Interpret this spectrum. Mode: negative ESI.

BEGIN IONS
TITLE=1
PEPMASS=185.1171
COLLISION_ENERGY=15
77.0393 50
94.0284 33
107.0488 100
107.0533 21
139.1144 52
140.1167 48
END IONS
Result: Best ion formula, uncertain: C10H17O3-. It comes off at 5.6 min.

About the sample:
Acquired on: Waters SYNAPT G2-S
